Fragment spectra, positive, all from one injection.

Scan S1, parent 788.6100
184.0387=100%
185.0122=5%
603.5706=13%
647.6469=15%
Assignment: Best ion formula, uncertain: C44H87NO8P+. A better scan would help confirm this. Retention 3396 s.
Annotated peaks: 184.0387 = C11H6NO2+

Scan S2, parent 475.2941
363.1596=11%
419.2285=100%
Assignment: Best ion formula, uncertain: C28H44O4P+. Some main peaks are unassigned, so the spectrum may be mixed. Retention 3401 s.

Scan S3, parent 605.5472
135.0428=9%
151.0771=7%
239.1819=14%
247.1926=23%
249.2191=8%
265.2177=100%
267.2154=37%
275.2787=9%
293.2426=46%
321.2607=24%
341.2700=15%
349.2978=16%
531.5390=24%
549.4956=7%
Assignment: Best ion formula, uncertain: C39H73O4+. A better scan would help confirm this. Retention 3402 s.

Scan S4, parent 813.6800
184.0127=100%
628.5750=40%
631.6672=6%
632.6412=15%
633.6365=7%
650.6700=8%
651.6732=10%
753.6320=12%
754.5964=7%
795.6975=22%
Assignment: C47H94N2O6P+; most likely C47H93N2O6P as [M+H]+. No structure assigned. Likely class: Sphingolipids. A better scan would help confirm this. Retention 3403 s.
Annotated peaks: 651.6732 = C42H87N2O2+ (loss of C5H7O4P); 628.5750 = C38H79NO3P+ (loss of C9H15NO3)

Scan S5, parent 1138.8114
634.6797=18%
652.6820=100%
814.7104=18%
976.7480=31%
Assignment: Best ion formula, uncertain: C60H116NO18+. A better scan would help confirm this. Retention 3405 s.

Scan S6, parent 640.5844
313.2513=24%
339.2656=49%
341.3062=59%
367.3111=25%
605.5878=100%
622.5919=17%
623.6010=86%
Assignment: Ion formula C39H78NO5+; adduct and structure open. A better scan would help confirm this. Some main peaks are unassigned, so the spectrum may be mixed. Retention 3409 s.

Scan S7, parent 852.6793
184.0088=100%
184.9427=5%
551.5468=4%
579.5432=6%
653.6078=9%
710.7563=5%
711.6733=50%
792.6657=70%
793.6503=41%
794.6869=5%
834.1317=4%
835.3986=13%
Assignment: Best ion formula, uncertain: C50H95NO7P+. A better scan would help confirm this. Retention 3413 s.

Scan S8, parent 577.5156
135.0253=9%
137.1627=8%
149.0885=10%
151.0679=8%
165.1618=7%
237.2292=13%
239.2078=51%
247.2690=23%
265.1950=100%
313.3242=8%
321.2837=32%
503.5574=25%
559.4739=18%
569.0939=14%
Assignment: Best ion formula, uncertain: C37H69O4+. Retention 3420 s.

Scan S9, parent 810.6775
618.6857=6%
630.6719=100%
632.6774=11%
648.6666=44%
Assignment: Best ion formula, uncertain: C48H92NO8+. A better scan would help confirm this. Retention 3421 s.

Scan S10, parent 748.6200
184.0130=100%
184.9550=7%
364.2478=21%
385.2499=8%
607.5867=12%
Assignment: Best ion formula, uncertain: C42H87NO7P+. Likely class: Glycerophospholipids. A better scan would help confirm this. Retention 3422 s.
Annotated peaks: 364.2478 = C21H34NO4+

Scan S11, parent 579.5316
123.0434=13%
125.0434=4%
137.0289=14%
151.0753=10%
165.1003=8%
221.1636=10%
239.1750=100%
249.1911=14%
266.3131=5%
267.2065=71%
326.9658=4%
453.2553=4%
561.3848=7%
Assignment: Ion formula C37H71O4+; adduct and structure open. A better scan would help confirm this. Retention 3427 s.

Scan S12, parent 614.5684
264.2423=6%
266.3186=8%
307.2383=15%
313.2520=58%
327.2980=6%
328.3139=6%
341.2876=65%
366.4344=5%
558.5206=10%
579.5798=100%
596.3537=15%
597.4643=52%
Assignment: Best ion formula, uncertain: C37H76NO5+. A better scan would help confirm this. Retention 3428 s.

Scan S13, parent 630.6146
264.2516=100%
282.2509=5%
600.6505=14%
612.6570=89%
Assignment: Best ion formula, uncertain: C42H80NO2+. A better scan would help confirm this. Some main peaks are unassigned, so the spectrum may be mixed. Retention 3438 s.

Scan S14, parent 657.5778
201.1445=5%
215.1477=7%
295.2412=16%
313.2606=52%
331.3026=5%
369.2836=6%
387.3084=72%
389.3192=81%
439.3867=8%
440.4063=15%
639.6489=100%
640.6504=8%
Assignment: Ion formula C43H77O4+; adduct and structure open. A better scan would help confirm this. Some main peaks are unassigned, so the spectrum may be mixed. Retention 3441 s.

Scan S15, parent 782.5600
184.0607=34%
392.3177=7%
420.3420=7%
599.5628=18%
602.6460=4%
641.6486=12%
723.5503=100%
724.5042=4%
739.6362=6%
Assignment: Tentatively the lipid PC 34:1 (C42H82NO8P, [M+Na]+). A better scan would help confirm this. Retention 3449 s.
Annotated peaks: 420.3420 = C24H47NNaO3+

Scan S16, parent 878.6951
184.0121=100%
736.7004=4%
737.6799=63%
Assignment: Best ion formula, uncertain: C52H97NO7P+. Retention 3454 s.
Annotated peaks: 737.6799 = C50H89O3+ (loss of C2H8NO4P)

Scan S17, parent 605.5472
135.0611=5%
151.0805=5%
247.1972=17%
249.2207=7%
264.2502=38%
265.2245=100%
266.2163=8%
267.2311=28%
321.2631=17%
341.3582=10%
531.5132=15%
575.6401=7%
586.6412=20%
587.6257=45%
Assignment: Ion formula C39H73O4+; adduct and structure open. A better scan would help confirm this. Some main peaks are unassigned, so the spectrum may be mixed. Retention 3465 s.

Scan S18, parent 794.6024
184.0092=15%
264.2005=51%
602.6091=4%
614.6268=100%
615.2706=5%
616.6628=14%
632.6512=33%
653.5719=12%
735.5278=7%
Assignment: Ion formula C46H85NO7P+; adduct and structure open. A better scan would help confirm this. Retention 3472 s.

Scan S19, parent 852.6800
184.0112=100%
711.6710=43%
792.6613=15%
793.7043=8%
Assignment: Best ion formula, uncertain: C50H95NO7P+. A better scan would help confirm this. Retention 3474 s.

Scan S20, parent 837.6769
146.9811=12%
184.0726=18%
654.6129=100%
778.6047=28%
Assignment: Probably SM 42:1;O2, C47H95N2O6P, as [M+Na]+. Retention 3475 s.
Annotated peaks: 778.6047 = C44H86NNaO6P+ (loss of C3H9N); 146.9811 = C2H5NaO4P+

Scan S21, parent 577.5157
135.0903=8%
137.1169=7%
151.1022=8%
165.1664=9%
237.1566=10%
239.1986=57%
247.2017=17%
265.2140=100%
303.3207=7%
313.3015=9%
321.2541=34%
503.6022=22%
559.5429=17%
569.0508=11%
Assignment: Best ion formula, uncertain: C37H69O4+. Retention 3485 s.
Annotated peaks: 265.2140 = C17H29O2+; 239.1986 = C15H27O2+

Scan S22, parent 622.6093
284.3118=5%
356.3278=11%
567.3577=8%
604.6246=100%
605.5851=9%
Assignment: Likely inorganic or metal-containing ion. Retention 3486 s.

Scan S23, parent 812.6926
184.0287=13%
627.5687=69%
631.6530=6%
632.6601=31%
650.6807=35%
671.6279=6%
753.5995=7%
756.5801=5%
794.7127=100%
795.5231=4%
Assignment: Best ion formula, uncertain: C48H94NO8+. A better scan would help confirm this. Retention 3488 s.

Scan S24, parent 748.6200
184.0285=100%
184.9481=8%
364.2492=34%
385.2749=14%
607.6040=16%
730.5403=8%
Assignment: Best ion formula, uncertain: C42H87NO7P+. A better scan would help confirm this. Retention 3492 s.
Annotated peaks: 184.0285 = C8H9O3P+•

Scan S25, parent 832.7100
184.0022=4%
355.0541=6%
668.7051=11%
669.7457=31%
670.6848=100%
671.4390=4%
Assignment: Tentatively the lipid HexCer 42:0;O3 (C48H95NO9, [M+H]+). What was isolated is the M+2 isotope of that ion. Retention 3499 s.

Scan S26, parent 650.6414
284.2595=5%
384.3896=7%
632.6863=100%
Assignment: Ion formula C42H84NO3+; adduct and structure open. A better scan would help confirm this. Some main peaks are unassigned, so the spectrum may be mixed. Retention 3500 s.

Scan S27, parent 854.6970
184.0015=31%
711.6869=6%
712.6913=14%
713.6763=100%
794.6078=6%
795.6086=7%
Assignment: Best ion formula, uncertain: C50H97NO7P+. A better scan would help confirm this. Retention 3502 s.
Annotated peaks: 713.6763 = C48H89O3+ (loss of C2H8NO4P)

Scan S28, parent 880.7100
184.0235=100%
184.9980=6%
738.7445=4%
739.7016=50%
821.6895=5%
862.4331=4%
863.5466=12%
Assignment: Best ion formula, uncertain: C52H99NO7P+. A better scan would help confirm this. Retention 3503 s.

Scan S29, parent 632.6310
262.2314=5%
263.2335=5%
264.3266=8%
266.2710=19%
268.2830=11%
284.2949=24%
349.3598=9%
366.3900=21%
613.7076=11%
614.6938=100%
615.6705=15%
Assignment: Best ion formula, uncertain: C42H82NO2+. A better scan would help confirm this. Retention 3514 s.

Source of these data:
Sample origin: Homo sapiens
Instrument: LTQ Orbitrap Velos
Study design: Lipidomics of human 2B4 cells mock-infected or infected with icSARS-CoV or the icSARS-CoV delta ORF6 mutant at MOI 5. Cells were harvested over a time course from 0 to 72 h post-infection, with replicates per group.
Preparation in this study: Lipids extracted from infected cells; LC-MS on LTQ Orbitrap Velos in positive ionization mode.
This injection: strain: 2B4; material: cells; treatment: icSARS-CoV delta ORF6 mutant infection; dose: MOI 5; time: 36 h post-infection; method: lipidomics, positive ionization, LTQ Orbitrap Velos
Project: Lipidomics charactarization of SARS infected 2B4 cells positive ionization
Keywords: proteomics
